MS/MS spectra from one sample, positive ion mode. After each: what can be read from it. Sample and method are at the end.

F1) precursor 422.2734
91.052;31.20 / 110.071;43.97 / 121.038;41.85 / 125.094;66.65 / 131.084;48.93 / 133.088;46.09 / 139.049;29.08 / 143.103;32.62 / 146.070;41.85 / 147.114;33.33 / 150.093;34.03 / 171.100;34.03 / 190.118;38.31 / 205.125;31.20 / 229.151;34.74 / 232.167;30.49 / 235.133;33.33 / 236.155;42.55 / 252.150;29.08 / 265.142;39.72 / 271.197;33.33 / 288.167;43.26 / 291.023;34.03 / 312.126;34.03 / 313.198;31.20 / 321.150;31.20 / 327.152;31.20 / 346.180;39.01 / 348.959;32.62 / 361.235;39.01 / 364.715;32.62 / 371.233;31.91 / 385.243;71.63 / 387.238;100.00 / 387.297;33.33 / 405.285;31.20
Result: Best ion formula, uncertain: C20H40NO8+. This ion alone may not settle the call. Some main peaks are unassigned, so the spectrum may be mixed. It comes off at 4.6 min.

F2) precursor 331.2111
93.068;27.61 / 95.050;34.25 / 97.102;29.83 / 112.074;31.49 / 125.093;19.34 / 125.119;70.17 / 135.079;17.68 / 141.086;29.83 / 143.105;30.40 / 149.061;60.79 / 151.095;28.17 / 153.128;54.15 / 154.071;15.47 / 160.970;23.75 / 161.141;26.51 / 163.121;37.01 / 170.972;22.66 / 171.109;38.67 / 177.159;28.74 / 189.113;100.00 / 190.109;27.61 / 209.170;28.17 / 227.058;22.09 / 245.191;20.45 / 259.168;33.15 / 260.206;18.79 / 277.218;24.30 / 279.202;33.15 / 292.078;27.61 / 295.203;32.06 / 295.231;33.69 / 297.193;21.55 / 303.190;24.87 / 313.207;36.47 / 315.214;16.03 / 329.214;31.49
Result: Fragments with one fitting formula: 97.102 C7H13+, 95.050 C6H7O+. It comes off at 4.9 min.

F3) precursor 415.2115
81.031;7.79 / 86.882;8.72 / 91.054;8.88 = C7H7+ / 108.082;7.32 / 119.084;100.00 = C9H11+ / 120.088;27.10 / 121.101;8.26 = C9H13+ / 125.100;8.57 / 128.104;7.01 / 135.080;27.27 = C9H11O+ / 136.088;8.72 / 139.080;9.50 / 151.110;6.70 / 174.135;8.41 / 195.095;6.70 / 200.159;6.54 / 201.181;9.50 / 209.133;6.23 = C16H17+ / 221.983;8.88 / 223.139;7.63 / 229.154;9.81 / 231.129;6.38 / 249.192;8.72 / 268.256;6.54 / 281.136;6.38 = C15H21O5+ / 289.157;7.95 = C21H21O+ / 317.247;6.85 / 372.241;6.08 / 372.283;6.54 / 373.097;6.70 / 381.239;6.38 / 397.253;10.28 / 401.208;10.75 / 413.121;8.72 / 413.297;10.28 / 415.213;12.77 = C24H31O6+ precursor
Result: Best ion formula, uncertain: C24H31O6+. It comes off at 5.4 min.

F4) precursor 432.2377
103.036;7.70 / 107.088;14.95 / 111.047;9.52 / 113.097;9.52 = C7H13O+ / 117.072;19.48 / 119.085;100.00 = C9H11+ / 120.086;24.77 / 120.998;7.40 / 127.041;9.82 / 133.066;9.67 = C9H9O+ / 135.080;51.81 = C9H11O+ / 138.066;7.40 / 139.045;10.72 / 145.050;11.63 = C6H9O4+ / 149.096;7.10 = C10H13O+ / 153.089;7.55 / 178.089;8.61 / 199.142;8.61 / 211.110;7.55 = C15H15O+ / 211.130;7.25 / 213.125;8.46 / 247.144;7.55 / 267.163;7.25 / 281.141;22.66 / 295.132;10.72 / 297.149;10.57 = C19H21O3+ / 297.197;10.57 / 389.187;10.12 / 393.264;7.10 / 395.238;7.55 / 415.209;60.60 = C24H31O6+ (loss of NH3) / 415.306;8.01 / 416.215;22.06 / 417.223;10.88 / 417.274;8.01 / 418.245;8.61
Result: Best ion formula, uncertain: C24H34NO6+. It comes off at 5.4 min.

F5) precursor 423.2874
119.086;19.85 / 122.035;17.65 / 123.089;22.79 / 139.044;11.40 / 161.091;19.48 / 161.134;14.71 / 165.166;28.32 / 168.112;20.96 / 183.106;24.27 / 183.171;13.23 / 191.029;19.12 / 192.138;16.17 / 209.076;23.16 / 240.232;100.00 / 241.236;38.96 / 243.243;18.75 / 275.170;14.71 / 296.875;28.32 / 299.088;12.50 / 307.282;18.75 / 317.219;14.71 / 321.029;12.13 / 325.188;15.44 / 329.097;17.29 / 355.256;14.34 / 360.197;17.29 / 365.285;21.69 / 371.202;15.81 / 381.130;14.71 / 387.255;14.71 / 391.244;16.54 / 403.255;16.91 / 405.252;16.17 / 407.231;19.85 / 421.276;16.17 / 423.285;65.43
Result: Best ion formula, uncertain: C20H43N2O5S+. A better scan would help confirm this. It comes off at 4.8 min.

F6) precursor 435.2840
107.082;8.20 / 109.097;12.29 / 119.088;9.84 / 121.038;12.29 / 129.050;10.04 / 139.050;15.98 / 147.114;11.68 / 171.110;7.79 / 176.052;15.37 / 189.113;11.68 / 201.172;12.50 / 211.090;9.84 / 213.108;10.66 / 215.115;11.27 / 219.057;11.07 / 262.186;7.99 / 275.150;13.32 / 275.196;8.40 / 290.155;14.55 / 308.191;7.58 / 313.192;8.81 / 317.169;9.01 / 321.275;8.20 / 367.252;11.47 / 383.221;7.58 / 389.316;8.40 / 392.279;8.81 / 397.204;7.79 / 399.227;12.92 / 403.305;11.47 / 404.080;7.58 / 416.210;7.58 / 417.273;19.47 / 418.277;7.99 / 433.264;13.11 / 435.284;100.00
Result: Best ion formula, uncertain: C24H39N2O5+. A better scan would help confirm this. It comes off at 5.3 min.

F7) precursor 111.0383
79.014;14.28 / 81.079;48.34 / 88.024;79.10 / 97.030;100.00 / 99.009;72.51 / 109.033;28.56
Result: No confident match or formula. It comes off at 4.9 min.

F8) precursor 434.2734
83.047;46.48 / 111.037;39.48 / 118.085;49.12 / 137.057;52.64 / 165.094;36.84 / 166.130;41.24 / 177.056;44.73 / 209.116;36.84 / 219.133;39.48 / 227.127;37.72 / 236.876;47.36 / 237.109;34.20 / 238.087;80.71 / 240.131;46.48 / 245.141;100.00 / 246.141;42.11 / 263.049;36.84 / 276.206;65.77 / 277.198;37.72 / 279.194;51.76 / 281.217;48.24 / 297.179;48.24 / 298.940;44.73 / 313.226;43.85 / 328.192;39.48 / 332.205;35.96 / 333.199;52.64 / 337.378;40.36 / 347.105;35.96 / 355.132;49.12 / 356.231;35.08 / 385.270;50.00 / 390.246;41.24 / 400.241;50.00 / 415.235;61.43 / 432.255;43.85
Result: Best ion formula, uncertain: C21H40NO8+. This spectrum alone may not be enough to confirm it. Some main peaks are unassigned, so the spectrum may be mixed. It comes off at 4.7 min.

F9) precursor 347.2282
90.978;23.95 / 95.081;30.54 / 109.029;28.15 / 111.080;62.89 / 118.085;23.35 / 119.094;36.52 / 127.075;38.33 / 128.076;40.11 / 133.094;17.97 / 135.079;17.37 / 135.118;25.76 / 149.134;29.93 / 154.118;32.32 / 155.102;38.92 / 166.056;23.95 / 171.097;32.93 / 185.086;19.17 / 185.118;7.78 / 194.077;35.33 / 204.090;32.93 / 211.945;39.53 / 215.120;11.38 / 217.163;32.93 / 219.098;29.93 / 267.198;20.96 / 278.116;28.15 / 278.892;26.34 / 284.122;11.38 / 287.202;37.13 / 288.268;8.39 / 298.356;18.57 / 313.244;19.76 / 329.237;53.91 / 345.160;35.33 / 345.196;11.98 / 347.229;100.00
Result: Fragments with one fitting formula: 135.118 C10H15+, 118.085 C5H12NO2+. It comes off at 5.2 min.

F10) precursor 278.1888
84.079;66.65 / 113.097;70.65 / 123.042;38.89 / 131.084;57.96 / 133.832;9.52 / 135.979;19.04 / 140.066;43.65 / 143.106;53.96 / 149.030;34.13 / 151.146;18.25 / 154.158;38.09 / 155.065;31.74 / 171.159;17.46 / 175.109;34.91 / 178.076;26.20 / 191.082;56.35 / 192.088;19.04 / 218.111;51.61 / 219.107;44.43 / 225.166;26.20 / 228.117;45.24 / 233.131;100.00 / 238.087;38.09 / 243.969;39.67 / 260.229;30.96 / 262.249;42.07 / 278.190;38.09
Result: Best ion formula, uncertain: C20H24N+. A better scan would help confirm this. Some main peaks are unassigned, so the spectrum may be mixed. It comes off at 5.0 min.

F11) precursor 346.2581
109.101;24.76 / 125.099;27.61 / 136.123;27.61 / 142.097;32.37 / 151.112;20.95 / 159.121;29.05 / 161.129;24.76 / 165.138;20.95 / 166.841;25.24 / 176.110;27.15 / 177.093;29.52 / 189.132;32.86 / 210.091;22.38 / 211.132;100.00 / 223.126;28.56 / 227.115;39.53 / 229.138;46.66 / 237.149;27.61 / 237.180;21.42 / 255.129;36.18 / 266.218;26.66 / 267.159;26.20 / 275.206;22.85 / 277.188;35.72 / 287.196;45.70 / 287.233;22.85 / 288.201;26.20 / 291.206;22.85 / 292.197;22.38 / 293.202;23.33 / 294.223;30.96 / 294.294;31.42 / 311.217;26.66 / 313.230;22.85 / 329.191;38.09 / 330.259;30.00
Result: Best ion formula, uncertain: C18H36NO5+. A better scan would help confirm this. Some main peaks are unassigned, so the spectrum may be mixed. It comes off at 4.6 min.

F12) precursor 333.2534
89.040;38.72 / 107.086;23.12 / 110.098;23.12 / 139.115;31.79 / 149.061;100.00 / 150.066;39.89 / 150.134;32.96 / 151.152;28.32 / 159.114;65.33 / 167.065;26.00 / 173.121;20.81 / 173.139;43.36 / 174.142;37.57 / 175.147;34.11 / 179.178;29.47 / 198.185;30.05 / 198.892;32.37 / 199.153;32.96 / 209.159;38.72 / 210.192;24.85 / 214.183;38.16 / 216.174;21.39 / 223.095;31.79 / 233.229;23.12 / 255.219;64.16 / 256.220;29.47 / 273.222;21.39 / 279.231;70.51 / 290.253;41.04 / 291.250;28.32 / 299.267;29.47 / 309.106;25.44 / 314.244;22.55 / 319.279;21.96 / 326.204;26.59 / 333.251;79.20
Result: Precursor loses H2S to 299.267. Fragments with one fitting formula: 107.086 C8H11+, 89.040 C7H5+. Ranked ion formulas (unconfirmed): C20H33N2O2+ (score 0.24, explains 49%). It comes off at 5.3 min.

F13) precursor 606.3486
121.103;26.15 / 124.081;33.84 / 127.106;26.15 / 133.062;27.69 / 134.105;34.86 / 139.077;33.33 / 157.087;32.81 = C8H13O3+ / 171.105;41.02 / 175.095;26.15 = C8H15O4+ / 205.193;33.33 = C15H25+ / 213.112;28.71 = C11H17O4+ / 227.127;86.13 = C12H19O4+ / 241.148;70.26 / 245.137;30.25 = C12H21O5+ / 273.152;31.79 / 303.844;27.69 / 319.190;26.66 = C19H27O4+ / 343.161;28.71 = C13H27O10+ / 347.161;34.86 / 348.110;31.27 / 383.206;32.81 = C20H31O7+ / 387.244;32.81 / 401.219;81.54 = C20H33O8+ / 415.233;34.35 = C21H35O8+ / 416.234;63.57 / 455.257;27.17 / 462.210;29.22 / 535.307;36.40 = C26H47O11+ (loss of C3H5NO) / 539.299;38.96 / 571.305;100.00 / 571.344;31.79 / 572.319;29.22 / 582.138;39.99 / 589.342;42.04 / 603.372;52.83 / 606.354;26.66 = C29H52NO12+ precursor
Result: Ion formula C29H52NO12+; adduct and structure open. A better scan would help confirm this. It comes off at 5.2 min.

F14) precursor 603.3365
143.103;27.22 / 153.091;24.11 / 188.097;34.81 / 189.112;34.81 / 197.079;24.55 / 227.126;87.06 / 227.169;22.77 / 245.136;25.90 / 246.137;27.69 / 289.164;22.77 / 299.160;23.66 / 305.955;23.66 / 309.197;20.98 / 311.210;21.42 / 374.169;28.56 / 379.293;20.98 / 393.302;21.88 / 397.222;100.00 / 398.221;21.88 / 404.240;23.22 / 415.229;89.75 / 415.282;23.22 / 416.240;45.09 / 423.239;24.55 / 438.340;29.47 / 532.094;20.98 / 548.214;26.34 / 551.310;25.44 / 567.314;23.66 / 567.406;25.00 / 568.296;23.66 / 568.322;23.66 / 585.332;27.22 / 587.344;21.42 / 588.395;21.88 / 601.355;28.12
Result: Best ion formula, uncertain: C30H51O12+. It comes off at 5.4 min.

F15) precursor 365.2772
81.075;1.32 / 83.051;1.34 / 101.060;1.19 = C5H9O2+ / 124.088;1.34 / 126.050;12.54 / 148.119;1.30 / 163.111;1.04 / 167.067;1.34 = C7H12NaO3+ / 172.123;1.02 / 192.138;1.02 = C12H18NO+ / 213.842;1.09 / 224.996;1.70 / 231.190;1.17 / 238.151;0.96 / 240.232;14.73 = C15H30NO+ / 241.237;1.45 / 245.210;1.62 = C14H29O3+ / 262.212;7.62 = C15H29NNaO+ / 262.243;1.47 / 263.209;1.32 = C14H28N2NaO+ / 267.199;1.62 / 285.215;1.04 / 304.860;1.11 / 307.271;13.13 / 308.272;2.87 / 321.278;1.38 / 325.683;1.04 / 330.089;1.04 / 345.259;1.34 / 345.773;0.96 / 347.261;1.13 / 349.257;1.23 / 353.236;1.15 / 362.768;1.51 / 363.267;2.06 / 365.278;100.00 = C19H38N2NaO3+ precursor
Result: Tentatively Lauramidopropyl betaine, CCCCCCCCCCCC(=O)NCCC[N+](C)(C)CC(=O)[O-] or a related isomer (C19H38N2O3, [M+Na]+). It comes off at 4.7 min.
Chance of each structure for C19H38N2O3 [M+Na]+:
  Lauramidopropyl betaine, CCCCCCCCCCCC(=O)NCCC[N+](C)(C)CC(=O)[O-]: 0.62
  something else: 0.38

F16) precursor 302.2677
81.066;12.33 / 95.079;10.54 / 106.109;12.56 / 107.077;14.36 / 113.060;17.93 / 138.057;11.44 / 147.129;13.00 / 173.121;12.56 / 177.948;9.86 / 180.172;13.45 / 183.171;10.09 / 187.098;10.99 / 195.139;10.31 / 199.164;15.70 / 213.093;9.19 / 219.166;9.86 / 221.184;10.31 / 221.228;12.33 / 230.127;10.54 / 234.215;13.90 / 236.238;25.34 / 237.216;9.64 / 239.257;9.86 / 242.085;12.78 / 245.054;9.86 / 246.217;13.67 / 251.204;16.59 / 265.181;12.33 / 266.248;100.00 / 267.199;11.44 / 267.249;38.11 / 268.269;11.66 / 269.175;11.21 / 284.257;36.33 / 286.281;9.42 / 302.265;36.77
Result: Best ion formula, uncertain: C17H36NO3+. A better scan would help confirm this. It comes off at 4.7 min.

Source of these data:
Source: Homo sapiens
Mass spectrometer: maXis
Time: week 8
Treatment: personal products resumed
Method: C18 positive ESI, maXis Q-TOF
Clinical group: healthy
Material: skin swab, Arm
Dataset: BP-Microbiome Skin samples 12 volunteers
